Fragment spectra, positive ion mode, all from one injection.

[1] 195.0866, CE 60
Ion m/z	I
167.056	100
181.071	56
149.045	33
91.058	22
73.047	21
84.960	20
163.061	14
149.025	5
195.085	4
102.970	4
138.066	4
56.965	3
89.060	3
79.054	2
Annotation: Candidate ion formulas, none certain: C8H19OS2+ (65% of fragment height). Precursor loses C2H4 to 167.056, C2H6O to 149.045. Low-mass fragments fit 163.061 C6H11O5+, 149.045 C5H9O5+. The spectrum may be mixed. It comes off at 6.0 min.

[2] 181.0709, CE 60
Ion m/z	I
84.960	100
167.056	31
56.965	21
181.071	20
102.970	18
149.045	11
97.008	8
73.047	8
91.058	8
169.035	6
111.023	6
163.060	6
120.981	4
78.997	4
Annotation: Ion formula probably C6H13O6+. Another ion of the same compound would help confirm this. Some main peaks are unassigned, so the spectrum may be mixed. The spectrum may be mixed. It comes off at 6.0 min.

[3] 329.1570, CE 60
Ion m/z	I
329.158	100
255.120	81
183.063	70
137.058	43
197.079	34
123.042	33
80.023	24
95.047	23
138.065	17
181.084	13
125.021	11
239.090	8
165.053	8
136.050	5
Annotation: Ion C14H26NaO7+, likely [M+Na]+ of C14H26O7; structure open. It comes off at 6.1 min.
Assigned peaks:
95.047 C4H8NaO+
123.042 C5H8NaO2+
125.021 C4H6NaO3+
137.058 C6H10NaO2+
165.053 C7H10NaO3+
181.084 C8H14NaO3+
183.063 C7H12NaO4+
197.079 C8H14NaO4+
239.090 C10H16NaO5+ (C4H10O2 lost)
255.120 C11H20NaO5+ (C3H6O2 lost)
329.158 C14H26NaO7+ (precursor)

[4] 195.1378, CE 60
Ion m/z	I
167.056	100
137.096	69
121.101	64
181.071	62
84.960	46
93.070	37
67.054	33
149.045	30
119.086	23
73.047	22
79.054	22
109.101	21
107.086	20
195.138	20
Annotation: Composition C12H19O2+; not identified further. It comes off at 6.1 min.
Assigned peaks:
67.054 C5H7+
79.054 C6H7+
93.070 C7H9+
107.086 C8H11+ (C4H8O2 lost)
109.101 C8H13+ (C4H6O2 lost)
119.086 C9H11+ (C3H8O2 lost)
121.101 C9H13+ (C3H6O2 lost)
137.096 C9H13O+ (C3H6O lost)
195.138 C12H19O2+ (precursor)

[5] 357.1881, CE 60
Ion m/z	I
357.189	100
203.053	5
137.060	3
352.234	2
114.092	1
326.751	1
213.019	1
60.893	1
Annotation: Low-mass fragments fit 137.060 C8H9O2+, 114.092 C6H12NO+. It comes off at 6.2 min.

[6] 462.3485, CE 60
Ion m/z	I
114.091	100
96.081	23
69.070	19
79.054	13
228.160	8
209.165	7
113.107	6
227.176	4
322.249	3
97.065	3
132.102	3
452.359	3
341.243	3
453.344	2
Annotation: Likely multiply charged ion. Another ion of the same compound would help confirm this. It comes off at 6.3 min.

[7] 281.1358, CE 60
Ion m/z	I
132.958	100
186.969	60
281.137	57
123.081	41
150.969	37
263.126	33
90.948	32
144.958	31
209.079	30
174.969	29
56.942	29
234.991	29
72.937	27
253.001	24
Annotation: Ion formula probably C13H22NaO5+. This spectrum alone may not be enough to confirm it. Some main peaks are unassigned, so the spectrum may be mixed. It comes off at 6.4 min.

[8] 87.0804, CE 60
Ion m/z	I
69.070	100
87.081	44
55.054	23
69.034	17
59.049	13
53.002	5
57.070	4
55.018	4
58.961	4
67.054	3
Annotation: Ion C5H11O+, likely [M+H]+ of C5H10O; structure open. This scan alone may not settle the call. It comes off at 7.0 min.
Assigned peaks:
55.054 C4H7+ (CH4O lost)
57.070 C4H9+ (CH2O lost)
59.049 C3H7O+ (C2H4 lost)
69.070 C5H9+ (H2O lost)
87.081 C5H11O+ (precursor)
Structure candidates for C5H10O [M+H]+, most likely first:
Cyclopentanol, OC1CCCC1, p=0.23
2-Methyltetrahydrofuran, CC1CCCO1, p=0.05
Isoprenol, C=C(C)CCO, p=0.04
Tetrahydropyran, C1CCOCC1, p=0.03
not listed, p=0.65

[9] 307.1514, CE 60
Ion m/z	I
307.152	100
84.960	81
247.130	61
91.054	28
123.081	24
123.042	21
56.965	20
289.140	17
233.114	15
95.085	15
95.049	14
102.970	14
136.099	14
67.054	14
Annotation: Ion formula probably C15H24NaO5+. This scan alone may not settle the call. It comes off at 7.3 min.
Assigned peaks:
67.054 C5H7+
91.054 C7H7+
95.049 C6H7O+
95.085 C7H11+
123.042 C5H8NaO2+
123.081 C8H11O+
233.114 C12H18NaO3+ (C3H6O2 lost)
247.130 C13H20NaO3+ (C2H4O2 lost)
307.152 C15H24NaO5+ (precursor)

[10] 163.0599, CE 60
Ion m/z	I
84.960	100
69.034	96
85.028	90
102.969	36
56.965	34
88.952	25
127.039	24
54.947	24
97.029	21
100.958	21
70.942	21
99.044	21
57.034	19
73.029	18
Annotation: Composition C6H11O5+; not identified further. The spectrum may be mixed. It comes off at 7.5 min.
Assigned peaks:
57.034 C3H5O+
69.034 C4H5O+ (C2H6O4 lost)
73.029 C3H5O2+ (C3H6O3 lost)
85.028 C4H5O2+ (C2H6O3 lost)
97.029 C5H5O2+ (CH6O3 lost)
99.044 C5H7O2+ (CH2O2 + H2O lost)
127.039 C6H7O3+ (2 H2O lost)

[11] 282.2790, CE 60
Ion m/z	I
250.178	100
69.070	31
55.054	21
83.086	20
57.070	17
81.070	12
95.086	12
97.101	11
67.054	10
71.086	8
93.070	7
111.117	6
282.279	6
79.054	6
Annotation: Composition C18H36NO+; not identified further. The spectrum may be mixed. It comes off at 8.0 min.
Assigned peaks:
55.054 C4H7+
57.070 C4H9+
67.054 C5H7+
69.070 C5H9+
71.086 C5H11+
79.054 C6H7+
81.070 C6H9+
83.086 C6H11+
93.070 C7H9+
95.086 C7H11+
97.101 C7H13+
111.117 C8H15+
282.279 C18H36NO+ (precursor)

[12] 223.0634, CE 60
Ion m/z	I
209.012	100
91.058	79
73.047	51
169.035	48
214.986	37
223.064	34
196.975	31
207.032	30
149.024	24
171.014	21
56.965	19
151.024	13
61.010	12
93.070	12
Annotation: Precursor loses C6H10O5 to 61.010. Low-mass fragments fit 93.070 C7H9+. It comes off at 8.2 min.

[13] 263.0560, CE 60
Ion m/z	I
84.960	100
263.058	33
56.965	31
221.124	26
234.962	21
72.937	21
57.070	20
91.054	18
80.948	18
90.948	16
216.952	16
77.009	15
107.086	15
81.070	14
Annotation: Likely inorganic or metal-containing ion. This scan alone may not settle the call. It comes off at 8.4 min.

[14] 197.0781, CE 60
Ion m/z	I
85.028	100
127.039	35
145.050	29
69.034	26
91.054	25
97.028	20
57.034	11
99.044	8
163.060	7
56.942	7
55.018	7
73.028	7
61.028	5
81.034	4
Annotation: Candidate ion formulas, none certain: C8H14NaO4+ (78% of fragment height). Low-mass fragments fit 145.050 C6H9O4+, 127.039 C6H7O3+, 99.044 C5H7O2+, 85.028 C4H5O2+, 73.028 C3H5O2+, 69.034 C4H5O+, 61.028 C2H5O2+, 57.034 C3H5O+, 55.018 C3H3O+. The spectrum may be mixed. It comes off at 8.8 min.

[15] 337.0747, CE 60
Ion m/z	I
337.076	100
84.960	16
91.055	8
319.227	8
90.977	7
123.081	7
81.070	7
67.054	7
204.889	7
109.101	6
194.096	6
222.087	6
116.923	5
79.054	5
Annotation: Low-mass fragments fit 123.081 C8H11O+, 109.101 C8H13+, 91.055 C7H7+, 81.070 C6H9+, 79.054 C6H7+, 67.054 C5H7+. Commonly read as 91.055 (benzyl or tropylium), though other structures fit. It comes off at 9.2 min.

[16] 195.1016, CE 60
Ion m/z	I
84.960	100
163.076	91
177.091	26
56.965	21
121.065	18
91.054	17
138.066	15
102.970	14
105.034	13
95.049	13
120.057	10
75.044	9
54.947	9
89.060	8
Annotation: Ion C11H15O3+, likely [M+H]+ of C11H14O3; structure open. It comes off at 9.4 min.
Assigned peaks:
75.044 C3H7O2+
91.054 C7H7+
95.049 C6H7O+
105.034 C7H5O+ (C4H10O2 lost)
121.065 C8H9O+ (C3H6O2 lost)
163.076 C10H11O2+ (CH4O lost)
177.091 C11H13O2+ (H2O lost)
Structure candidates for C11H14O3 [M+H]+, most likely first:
1-[4-(dimethoxymethyl)phenyl]ethanone, COC(OC)c1ccc(C(C)=O)cc1, p=0.17
not listed, p=0.83

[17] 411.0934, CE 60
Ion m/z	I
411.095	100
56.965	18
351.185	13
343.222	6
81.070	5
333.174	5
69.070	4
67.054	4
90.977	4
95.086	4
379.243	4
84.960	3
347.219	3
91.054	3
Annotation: Low-mass fragments fit 95.086 C7H11+, 91.054 C7H7+, 81.070 C6H9+, 69.070 C5H9+, 67.054 C5H7+. Commonly read as 91.054 (benzyl or tropylium), though other structures fit. It comes off at 9.8 min.

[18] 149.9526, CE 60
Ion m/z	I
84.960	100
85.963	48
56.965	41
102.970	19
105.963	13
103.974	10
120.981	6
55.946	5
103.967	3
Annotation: Likely inorganic or metal-containing ion. The spectrum may be mixed. It comes off at 10.2 min.

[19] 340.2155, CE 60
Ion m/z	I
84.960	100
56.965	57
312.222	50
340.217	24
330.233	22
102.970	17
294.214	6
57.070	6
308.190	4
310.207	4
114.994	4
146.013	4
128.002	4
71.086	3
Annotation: Precursor loses CO to 312.222. Low-mass fragments fit 57.070 C4H9+. It comes off at 10.7 min.

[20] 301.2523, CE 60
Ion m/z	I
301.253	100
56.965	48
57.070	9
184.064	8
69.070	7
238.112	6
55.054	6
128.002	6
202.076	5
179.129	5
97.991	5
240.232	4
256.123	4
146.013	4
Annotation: Ion formula probably C21H33O+. This spectrum alone may not be enough to confirm it. The spectrum may be mixed. It comes off at 10.7 min.

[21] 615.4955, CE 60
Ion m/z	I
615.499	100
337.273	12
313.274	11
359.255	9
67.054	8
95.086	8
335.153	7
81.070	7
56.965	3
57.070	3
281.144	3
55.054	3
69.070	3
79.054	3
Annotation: Low-mass fragments fit 95.086 C7H11+, 81.070 C6H9+, 79.054 C6H7+, 69.070 C5H9+, 67.054 C5H7+, 57.070 C4H9+, 55.054 C4H7+. It comes off at 12.7 min.

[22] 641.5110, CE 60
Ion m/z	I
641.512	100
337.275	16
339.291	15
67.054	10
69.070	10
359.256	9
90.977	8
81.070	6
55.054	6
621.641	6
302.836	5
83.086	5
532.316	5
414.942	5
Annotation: Composition C39H70NaO5+; not identified further. This scan alone may not settle the call. It comes off at 12.8 min.

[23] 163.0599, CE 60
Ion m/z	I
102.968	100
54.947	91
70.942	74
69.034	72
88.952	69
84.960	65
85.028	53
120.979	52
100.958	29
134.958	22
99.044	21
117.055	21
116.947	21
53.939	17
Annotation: Composition C6H11O5+; not identified further. Some main peaks are unassigned, so the spectrum may be mixed. The spectrum may be mixed. It comes off at 13.4 min.

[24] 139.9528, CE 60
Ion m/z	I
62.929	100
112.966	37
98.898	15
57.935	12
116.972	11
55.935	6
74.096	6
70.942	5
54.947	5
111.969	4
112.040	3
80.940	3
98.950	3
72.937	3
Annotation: Likely inorganic or metal-containing ion. It comes off at 14.3 min.

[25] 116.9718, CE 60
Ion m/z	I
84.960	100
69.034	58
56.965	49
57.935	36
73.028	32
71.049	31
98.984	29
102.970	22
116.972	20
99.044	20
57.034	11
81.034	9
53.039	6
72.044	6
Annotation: Unassigned. The spectrum may be mixed. It comes off at 14.4 min.

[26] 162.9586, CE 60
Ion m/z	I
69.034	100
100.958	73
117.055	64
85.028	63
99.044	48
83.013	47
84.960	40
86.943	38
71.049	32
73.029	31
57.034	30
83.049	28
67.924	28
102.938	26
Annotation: Not annotated. The spectrum may be mixed. It comes off at 14.4 min.

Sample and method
Acquired on: Thermo Q Exactive Orbitrap
Study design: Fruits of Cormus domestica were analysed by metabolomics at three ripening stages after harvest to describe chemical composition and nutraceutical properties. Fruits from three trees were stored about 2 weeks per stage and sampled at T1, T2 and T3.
Run details: method: positive mode, data-dependent top5 MS2; run type: pooled QC; material: Plant; chromatography: Reversed phase; ACQUITY UPLC BEH C18 (100 x 2.1mm,1.7um)
Data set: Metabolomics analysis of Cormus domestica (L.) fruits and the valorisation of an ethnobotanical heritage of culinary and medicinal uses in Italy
